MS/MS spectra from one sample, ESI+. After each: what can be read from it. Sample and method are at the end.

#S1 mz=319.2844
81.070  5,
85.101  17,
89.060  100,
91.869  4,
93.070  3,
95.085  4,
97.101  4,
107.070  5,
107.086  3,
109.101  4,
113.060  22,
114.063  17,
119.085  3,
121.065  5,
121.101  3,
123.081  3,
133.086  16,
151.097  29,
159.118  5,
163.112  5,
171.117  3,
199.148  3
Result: Likely Triethylene Glycol Monododecyl Ether, CCCCCCCCCCCCOCCOCCOCCO or a close isomer (C18H38O4, [M+H]+). Elutes at 379 s.
Ranked candidates for C18H38O4 [M+H]+: Triethylene Glycol Monododecyl Ether, CCCCCCCCCCCCOCCOCCOCCO 76%; none of these 24%
Annotated peaks: m/z 81.070 C6H9+; m/z 85.101 C6H13+; m/z 107.070 C4H11O3+; m/z 109.101 C8H13+; m/z 113.060 C6H9O2+; m/z 151.097 C6H15O4+ (loss of C12H24)

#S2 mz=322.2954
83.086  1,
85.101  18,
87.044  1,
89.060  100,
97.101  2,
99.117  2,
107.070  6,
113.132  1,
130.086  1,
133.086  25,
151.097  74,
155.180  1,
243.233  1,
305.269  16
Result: Tentatively 2-[2-(2-undecoxyethoxy)ethoxy]ethanol, CCCCCCCCCCCOCCOCCOCCO or a related isomer (C17H36O4, [M+NH4]+). Likely class: Organooxygen compounds. Elutes at 382 s.
Ranked candidates for C17H36O4 [M+NH4]+: 2-[2-(2-undecoxyethoxy)ethoxy]ethanol, CCCCCCCCCCCOCCOCCOCCO 69%; 2-[2-[2-(9-methyldecoxy)ethoxy]ethoxy]ethanol, CC(C)CCCCCCCCOCCOCCOCCO 7%; none of these 24%
Annotated peaks: m/z 85.101 C6H13+; m/z 107.070 C4H11O3+; m/z 151.097 C6H15O4+ (loss of C11H25N); m/z 305.269 C17H37O4+ (loss of NH3)

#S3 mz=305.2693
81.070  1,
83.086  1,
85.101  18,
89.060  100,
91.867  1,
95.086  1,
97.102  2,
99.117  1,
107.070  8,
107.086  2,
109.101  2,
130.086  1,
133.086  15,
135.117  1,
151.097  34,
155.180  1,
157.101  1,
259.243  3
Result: Likely 2-[2-(2-undecoxyethoxy)ethoxy]ethanol, CCCCCCCCCCCOCCOCCOCCO or a close isomer (C17H36O4, [M+H]+). Elutes at 382 s.
Ranked candidates for C17H36O4 [M+H]+: 2-[2-(2-undecoxyethoxy)ethoxy]ethanol, CCCCCCCCCCCOCCOCCOCCO 71%; 2-[2-[2-(8-methyldecoxy)ethoxy]ethoxy]ethanol, CCC(C)CCCCCCCOCCOCCOCCO 3%; none of these 26%
Annotated peaks: m/z 85.101 C6H13+; m/z 107.070 C4H11O3+ (loss of C13H26O); m/z 151.097 C6H15O4+ (loss of C11H22)

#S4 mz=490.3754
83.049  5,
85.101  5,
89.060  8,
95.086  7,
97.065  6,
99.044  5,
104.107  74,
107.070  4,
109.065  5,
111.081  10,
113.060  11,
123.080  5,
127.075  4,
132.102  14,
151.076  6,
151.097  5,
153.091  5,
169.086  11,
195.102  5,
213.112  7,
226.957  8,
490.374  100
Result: Tentatively LDGCC 16:0, CCCCCCCCCCCCCCCC(=O)OCC(O)COC(OCC[N+](C)(C)C)C(=O)[O-] or a related isomer (C26H51NO7, [M+H]+). This scan alone may not settle the call. Elutes at 384 s.
Ranked candidates for C26H51NO7 [M+H]+: LDGCC 16:0, CCCCCCCCCCCCCCCC(=O)OCC(O)COC(OCC[N+](C)(C)C)C(=O)[O-] 60%; none of these 40%
Annotated peaks: m/z 83.049 C5H7O+; m/z 85.101 C6H13+; m/z 95.086 C7H11+; m/z 97.065 C6H9O+; m/z 99.044 C5H7O2+; m/z 104.107 C5H14NO+; m/z 107.070 C4H11O3+; m/z 109.065 C7H9O+; m/z 111.081 C7H11O+; m/z 113.060 C6H9O2+; m/z 127.075 C7H11O2+; m/z 132.102 C6H14NO2+; m/z 151.076 C9H11O2+; m/z 151.097 C6H15O4+; m/z 153.091 C9H13O2+; m/z 169.086 C9H13O3+; m/z 195.102 C11H15O3+; m/z 213.112 C11H17O4+; m/z 490.374 C26H52NO7+ precursor

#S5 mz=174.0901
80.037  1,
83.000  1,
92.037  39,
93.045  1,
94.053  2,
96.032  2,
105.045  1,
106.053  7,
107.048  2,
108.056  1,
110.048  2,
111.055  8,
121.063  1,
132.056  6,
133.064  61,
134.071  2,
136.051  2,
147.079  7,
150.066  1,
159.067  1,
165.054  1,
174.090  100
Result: Neutral losses: HCN to 147.079. Low-mass fragments fit 132.056 C7H6N3+. Formula: undetermined. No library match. Elutes at 384 s.

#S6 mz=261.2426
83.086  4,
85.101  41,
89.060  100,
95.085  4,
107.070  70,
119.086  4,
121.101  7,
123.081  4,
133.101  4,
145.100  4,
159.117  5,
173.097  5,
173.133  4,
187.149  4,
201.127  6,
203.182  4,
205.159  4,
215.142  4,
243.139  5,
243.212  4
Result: Tentatively 2-(2-undecoxyethoxy)ethanol, CCCCCCCCCCCOCCOCCO or a related isomer (C15H32O3, [M+H]+). Likely class: Organooxygen compounds. Elutes at 384 s.
Ranked candidates for C15H32O3 [M+H]+: 2-(2-undecoxyethoxy)ethanol, CCCCCCCCCCCOCCOCCO 42%; none of these 58%
Annotated peaks: m/z 85.101 C6H13+ (loss of C9H20O3); m/z 107.070 C4H11O3+ (loss of C11H22)

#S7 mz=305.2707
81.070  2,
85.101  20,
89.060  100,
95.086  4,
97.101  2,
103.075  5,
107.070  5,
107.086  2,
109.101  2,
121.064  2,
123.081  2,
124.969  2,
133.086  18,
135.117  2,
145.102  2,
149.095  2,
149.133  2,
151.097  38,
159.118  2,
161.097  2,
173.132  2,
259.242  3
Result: Likely 2-[2-(2-undecoxyethoxy)ethoxy]ethanol, CCCCCCCCCCCOCCOCCOCCO or a close isomer (C17H36O4, [M+H]+). Elutes at 388 s.
Ranked candidates for C17H36O4 [M+H]+: 2-[2-(2-undecoxyethoxy)ethoxy]ethanol, CCCCCCCCCCCOCCOCCOCCO 70%; 2-[2-[2-(8-methyldecoxy)ethoxy]ethoxy]ethanol, CCC(C)CCCCCCCOCCOCCOCCO 3%; none of these 27%
Annotated peaks: m/z 85.101 C6H13+; m/z 103.075 C5H11O2+; m/z 107.070 C4H11O3+ (loss of C13H26O); m/z 151.097 C6H15O4+ (loss of C11H22)

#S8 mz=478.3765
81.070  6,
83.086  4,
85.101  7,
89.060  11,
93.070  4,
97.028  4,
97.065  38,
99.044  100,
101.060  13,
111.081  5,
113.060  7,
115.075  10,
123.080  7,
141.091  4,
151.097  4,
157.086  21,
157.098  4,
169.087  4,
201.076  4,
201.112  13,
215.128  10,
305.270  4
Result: Low-mass fragments fit 157.086 C8H13O3+, 115.075 C6H11O2+, 113.060 C6H9O2+, 101.060 C5H9O2+, 99.044 C5H7O2+, 97.065 C6H9O+, 89.060 C4H9O2+, 85.101 C6H13+, 81.070 C6H9+. Formula: undetermined. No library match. Elutes at 389 s.

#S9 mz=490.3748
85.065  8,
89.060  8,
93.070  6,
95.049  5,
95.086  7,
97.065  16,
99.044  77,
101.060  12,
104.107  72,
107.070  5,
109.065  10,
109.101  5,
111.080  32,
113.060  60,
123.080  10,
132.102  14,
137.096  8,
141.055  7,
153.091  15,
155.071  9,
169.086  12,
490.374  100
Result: Best ion formula, uncertain: C26H52NO7+. Elutes at 389 s.
Annotated peaks: m/z 85.065 C5H9O+; m/z 93.070 C7H9+; m/z 95.049 C6H7O+; m/z 95.086 C7H11+; m/z 97.065 C6H9O+; m/z 99.044 C5H7O2+; m/z 101.060 C5H9O2+; m/z 104.107 C5H14NO+; m/z 107.070 C4H11O3+; m/z 109.065 C7H9O+; m/z 109.101 C8H13+; m/z 111.080 C7H11O+; m/z 113.060 C6H9O2+; m/z 132.102 C6H14NO2+; m/z 137.096 C9H13O+; m/z 141.055 C7H9O3+; m/z 153.091 C9H13O2+; m/z 155.071 C8H11O3+; m/z 169.086 C9H13O3+; m/z 490.374 C26H52NO7+ precursor

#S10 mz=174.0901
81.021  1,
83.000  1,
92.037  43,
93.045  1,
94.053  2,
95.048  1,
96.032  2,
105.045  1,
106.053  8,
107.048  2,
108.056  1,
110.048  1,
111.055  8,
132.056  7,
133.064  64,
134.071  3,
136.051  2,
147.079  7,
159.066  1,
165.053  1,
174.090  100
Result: Neutral losses: HCN to 147.079. Low-mass fragments fit 132.056 C7H6N3+. Formula: undetermined. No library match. Elutes at 390 s.

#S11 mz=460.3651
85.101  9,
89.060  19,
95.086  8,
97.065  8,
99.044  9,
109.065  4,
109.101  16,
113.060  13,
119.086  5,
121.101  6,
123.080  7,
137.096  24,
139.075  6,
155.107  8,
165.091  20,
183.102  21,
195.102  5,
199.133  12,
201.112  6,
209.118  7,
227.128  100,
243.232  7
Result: Best ion formula, uncertain: C25H50NO6+. This scan alone may not settle the call. Elutes at 391 s.
Annotated peaks: m/z 85.101 C6H13+; m/z 95.086 C7H11+; m/z 97.065 C6H9O+; m/z 99.044 C5H7O2+; m/z 109.065 C7H9O+; m/z 109.101 C8H13+; m/z 113.060 C6H9O2+; m/z 119.086 C9H11+; m/z 137.096 C9H13O+; m/z 139.075 C8H11O2+; m/z 155.107 C9H15O2+; m/z 165.091 C10H13O2+; m/z 183.102 C10H15O3+; m/z 195.102 C11H15O3+; m/z 199.133 C11H19O3+; m/z 201.112 C10H17O4+; m/z 209.118 C12H17O3+; m/z 227.128 C12H19O4+; m/z 243.232 C15H31O2+

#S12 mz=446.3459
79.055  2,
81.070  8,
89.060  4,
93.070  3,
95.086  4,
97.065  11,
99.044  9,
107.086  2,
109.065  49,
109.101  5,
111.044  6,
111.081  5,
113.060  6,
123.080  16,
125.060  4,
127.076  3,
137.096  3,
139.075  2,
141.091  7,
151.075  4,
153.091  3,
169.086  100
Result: Best ion formula, uncertain: C24H48NO6+. This scan alone may not settle the call. Elutes at 393 s.
Annotated peaks: m/z 81.070 C6H9+; m/z 97.065 C6H9O+; m/z 99.044 C5H7O2+; m/z 109.065 C7H9O+; m/z 109.101 C8H13+; m/z 111.044 C6H7O2+; m/z 111.081 C7H11O+; m/z 113.060 C6H9O2+; m/z 141.091 C8H13O2+; m/z 169.086 C9H13O3+

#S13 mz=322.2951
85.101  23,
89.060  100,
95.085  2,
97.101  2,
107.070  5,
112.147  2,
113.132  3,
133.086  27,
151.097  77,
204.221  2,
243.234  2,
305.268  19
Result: Tentatively 2-[2-(2-undecoxyethoxy)ethoxy]ethanol, CCCCCCCCCCCOCCOCCOCCO or a related isomer (C17H36O4, [M+NH4]+). Elutes at 393 s.
Ranked candidates for C17H36O4 [M+NH4]+: 2-[2-(2-undecoxyethoxy)ethoxy]ethanol, CCCCCCCCCCCOCCOCCOCCO 69%; 2-[2-[2-(9-methyldecoxy)ethoxy]ethoxy]ethanol, CC(C)CCCCCCCCOCCOCCOCCO 7%; none of these 24%
Annotated peaks: m/z 85.101 C6H13+; m/z 107.070 C4H11O3+; m/z 151.097 C6H15O4+ (loss of C11H25N); m/z 305.268 C17H37O4+ (loss of NH3)

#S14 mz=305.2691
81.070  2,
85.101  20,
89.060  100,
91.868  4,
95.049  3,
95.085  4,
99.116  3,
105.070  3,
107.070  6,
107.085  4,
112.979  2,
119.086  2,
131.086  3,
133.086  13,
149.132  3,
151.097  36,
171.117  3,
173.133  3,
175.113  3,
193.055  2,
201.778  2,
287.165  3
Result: Tentatively 2-[2-(2-undecoxyethoxy)ethoxy]ethanol, CCCCCCCCCCCOCCOCCOCCO or a related isomer (C17H36O4, [M+H]+). Elutes at 394 s.
Ranked candidates for C17H36O4 [M+H]+: 2-[2-(2-undecoxyethoxy)ethoxy]ethanol, CCCCCCCCCCCOCCOCCOCCO 70%; 2-[2-[2-(8-methyldecoxy)ethoxy]ethoxy]ethanol, CCC(C)CCCCCCCOCCOCCOCCO 3%; none of these 27%
Annotated peaks: m/z 85.101 C6H13+; m/z 107.070 C4H11O3+ (loss of C13H26O); m/z 151.097 C6H15O4+ (loss of C11H22)

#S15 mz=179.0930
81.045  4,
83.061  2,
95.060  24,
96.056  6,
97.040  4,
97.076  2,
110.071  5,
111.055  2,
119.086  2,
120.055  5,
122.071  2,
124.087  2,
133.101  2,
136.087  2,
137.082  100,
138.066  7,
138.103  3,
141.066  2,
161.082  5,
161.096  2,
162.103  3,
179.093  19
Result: Likely formula C8H10N4O ([M+H]+, ion C8H11N4O+). Elutes at 394 s.
Annotated peaks: m/z 81.045 C4H5N2+ (loss of C4H6N2O); m/z 95.060 C5H7N2+ (loss of C3H4N2O); m/z 96.056 C4H6N3+ (loss of C4H5NO); m/z 97.040 C4H5N2O+ (loss of C4H6N2); m/z 110.071 C5H8N3+ (loss of C3H3NO); m/z 120.055 C6H6N3+ (loss of C2H5NO); m/z 137.082 C6H9N4+ (loss of C2H2O); m/z 138.066 C6H8N3O+ (loss of C2H3N); m/z 161.082 C8H9N4+ (loss of H2O); m/z 179.093 C8H11N4O+ precursor

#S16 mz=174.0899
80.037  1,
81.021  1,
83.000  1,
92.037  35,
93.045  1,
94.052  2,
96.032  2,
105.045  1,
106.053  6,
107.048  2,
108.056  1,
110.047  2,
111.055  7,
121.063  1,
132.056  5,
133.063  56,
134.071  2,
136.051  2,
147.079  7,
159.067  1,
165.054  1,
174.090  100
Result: Neutral losses: HCN to 147.079. Low-mass fragments fit 132.056 C7H6N3+. Formula: undetermined. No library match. Elutes at 395 s.

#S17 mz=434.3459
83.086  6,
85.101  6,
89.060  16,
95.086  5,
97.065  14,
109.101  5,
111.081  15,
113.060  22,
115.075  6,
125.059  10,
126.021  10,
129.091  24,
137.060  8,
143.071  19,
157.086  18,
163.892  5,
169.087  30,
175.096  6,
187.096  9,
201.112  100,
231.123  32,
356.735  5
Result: Likely formula C23H44O6 ([M+NH4]+, ion C23H48NO6+). Elutes at 395 s.
Annotated peaks: m/z 83.086 C6H11+; m/z 85.101 C6H13+; m/z 95.086 C7H11+; m/z 97.065 C6H9O+; m/z 109.101 C8H13+; m/z 111.081 C7H11O+; m/z 113.060 C6H9O2+; m/z 115.075 C6H11O2+; m/z 125.059 C7H9O2+; m/z 129.091 C7H13O2+; m/z 137.060 C8H9O2+; m/z 143.071 C7H11O3+; m/z 157.086 C8H13O3+; m/z 169.087 C9H13O3+; m/z 175.096 C8H15O4+; m/z 187.096 C9H15O4+; m/z 201.112 C10H17O4+; m/z 231.123 C11H19O5+

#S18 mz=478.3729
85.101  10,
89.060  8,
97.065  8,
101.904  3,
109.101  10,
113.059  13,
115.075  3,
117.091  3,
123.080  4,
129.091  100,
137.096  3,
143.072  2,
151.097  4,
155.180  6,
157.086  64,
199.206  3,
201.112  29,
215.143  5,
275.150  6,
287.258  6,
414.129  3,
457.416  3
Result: Tentative formulas, best first: C25H52NO7+, score 0.77. The first would be C25H48O7 as [M+NH4]+. Under C25H52NO7+: main product ions: 287.258 C17H35O3+, 215.143 C15H19O+, 201.112 C10H17O4+, 157.086 C8H13O3+, 155.180 C11H23+, 129.091 C7H13O2+, 113.059 C6H9O2+, 109.101 C8H13+, 97.065 C6H9O+, 85.101 C6H13+. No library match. Elutes at 397 s.

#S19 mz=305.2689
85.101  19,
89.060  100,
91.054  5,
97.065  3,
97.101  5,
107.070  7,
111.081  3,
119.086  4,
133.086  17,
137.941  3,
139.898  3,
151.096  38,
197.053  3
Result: Tentatively 2-[2-(2-undecoxyethoxy)ethoxy]ethanol, CCCCCCCCCCCOCCOCCOCCO or a related isomer (C17H36O4, [M+H]+). Likely class: Organooxygen compounds. Elutes at 399 s.
Ranked candidates for C17H36O4 [M+H]+: 2-[2-(2-undecoxyethoxy)ethoxy]ethanol, CCCCCCCCCCCOCCOCCOCCO 45%; 2-[2-[2-(8-methyldecoxy)ethoxy]ethoxy]ethanol, CCC(C)CCCCCCCOCCOCCOCCO 4%; 2-[2-[2-(2-methyldecoxy)ethoxy]ethoxy]ethanol, CCCCCCCCC(C)COCCOCCOCCO 3%; none of these 48%
Annotated peaks: m/z 85.101 C6H13+; m/z 91.054 C7H7+; m/z 97.101 C7H13+; m/z 107.070 C4H11O3+ (loss of C13H26O); m/z 151.096 C6H15O4+ (loss of C11H22)

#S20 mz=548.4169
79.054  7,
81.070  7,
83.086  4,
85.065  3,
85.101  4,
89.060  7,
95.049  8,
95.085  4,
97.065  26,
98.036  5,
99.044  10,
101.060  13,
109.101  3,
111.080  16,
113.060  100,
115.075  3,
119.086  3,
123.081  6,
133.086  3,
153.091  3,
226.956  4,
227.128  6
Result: Low-mass fragments fit 113.060 C6H9O2+, 111.080 C7H11O+, 101.060 C5H9O2+, 99.044 C5H7O2+, 97.065 C6H9O+, 95.049 C6H7O+, 89.060 C4H9O2+, 81.070 C6H9+, 79.054 C6H7+. Tentative formulas, best first: C29H58NO8+, score 0.28. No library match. Elutes at 399 s.

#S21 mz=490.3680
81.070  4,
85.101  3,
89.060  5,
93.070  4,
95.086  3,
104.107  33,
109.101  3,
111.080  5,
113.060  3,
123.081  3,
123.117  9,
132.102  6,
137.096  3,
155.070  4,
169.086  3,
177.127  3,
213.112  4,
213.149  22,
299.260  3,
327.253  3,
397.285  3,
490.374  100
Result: Low-mass fragments fit 155.070 C8H11O3+, 137.096 C9H13O+, 132.102 C6H14NO2+, 123.117 C9H15+, 111.080 C7H11O+, 109.101 C8H13+, 104.107 C5H14NO+, 95.086 C7H11+, 93.070 C7H9+, 89.060 C4H9O2+, 85.101 C6H13+, 81.070 C6H9+. Possible markers: 104.107 (choline). Formula: undetermined. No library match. Elutes at 400 s.

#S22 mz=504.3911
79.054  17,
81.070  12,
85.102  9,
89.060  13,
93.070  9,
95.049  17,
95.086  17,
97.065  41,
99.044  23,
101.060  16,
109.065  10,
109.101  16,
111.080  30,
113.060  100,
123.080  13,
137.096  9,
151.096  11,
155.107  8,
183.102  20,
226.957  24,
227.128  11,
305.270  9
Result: Low-mass fragments fit 155.107 C9H15O2+, 137.096 C9H13O+, 113.060 C6H9O2+, 111.080 C7H11O+, 109.101 C8H13+, 109.065 C7H9O+, 101.060 C5H9O2+, 99.044 C5H7O2+, 97.065 C6H9O+, 95.086 C7H11+, 95.049 C6H7O+, 93.070 C7H9+, 89.060 C4H9O2+, 85.102 C6H13+, 81.070 C6H9+, 79.054 C6H7+. Tentative formulas, best first: C27H54NO7+, score 0.33. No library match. Elutes at 401 s.

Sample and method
Source given for the study: environmental samples
MS platform: Q Exactive
Method: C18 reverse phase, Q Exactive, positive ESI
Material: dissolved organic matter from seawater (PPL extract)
Extract: solid phase extraction (PPL), methanol
Dataset: Lab ETNP 2017 and 2018
